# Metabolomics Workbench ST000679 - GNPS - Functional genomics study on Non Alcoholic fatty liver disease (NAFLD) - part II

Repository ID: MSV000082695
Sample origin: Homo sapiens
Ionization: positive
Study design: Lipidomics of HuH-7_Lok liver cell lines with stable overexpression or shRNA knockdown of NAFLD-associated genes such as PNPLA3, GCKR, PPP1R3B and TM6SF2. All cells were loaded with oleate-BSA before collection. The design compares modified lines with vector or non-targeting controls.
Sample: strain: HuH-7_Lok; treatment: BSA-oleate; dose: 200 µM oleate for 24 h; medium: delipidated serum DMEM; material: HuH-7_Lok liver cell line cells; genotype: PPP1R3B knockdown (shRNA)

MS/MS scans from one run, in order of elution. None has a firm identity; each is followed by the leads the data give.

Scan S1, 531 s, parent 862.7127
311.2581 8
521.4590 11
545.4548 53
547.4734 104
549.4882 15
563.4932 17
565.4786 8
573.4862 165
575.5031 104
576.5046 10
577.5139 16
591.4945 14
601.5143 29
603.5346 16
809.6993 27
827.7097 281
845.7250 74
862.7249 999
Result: Composition C50H97NNaO8+; not identified further. Another ion of the same compound would help confirm this. Estimated probability 0.96.
Fragment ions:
- 545.4548 C33H62NaO4+
- 547.4734 C35H63O4+
- 573.4862 C35H66NaO4+
- 577.5139 C35H70NaO4+
- 591.4945 C35H68NaO5+
- 601.5143 C37H70NaO4+

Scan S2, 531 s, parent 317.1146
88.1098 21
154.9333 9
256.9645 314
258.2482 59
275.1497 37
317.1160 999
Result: Best ion formula, uncertain: C16H22KO4+. Another ion of the same compound would help confirm this.

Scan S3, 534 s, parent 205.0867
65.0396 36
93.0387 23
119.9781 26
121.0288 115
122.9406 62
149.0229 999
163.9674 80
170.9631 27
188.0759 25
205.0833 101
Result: Likely Monobutyl phthalate, CCCCOC(=O)c1ccccc1C(=O)O or a close isomer (C12H14O4, [M+H-H2O]+). Class: Benzene and substituted derivatives. Estimated probability 0.82.
Candidates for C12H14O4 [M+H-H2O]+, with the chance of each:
- 0.39 Monobutyl phthalate, CCCCOC(=O)c1ccccc1C(=O)O
- 0.61 other
Fragment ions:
- 121.0288 C7H5O2+ loss of C5H8O
- 149.0229 C8H5O3+ loss of C4H8
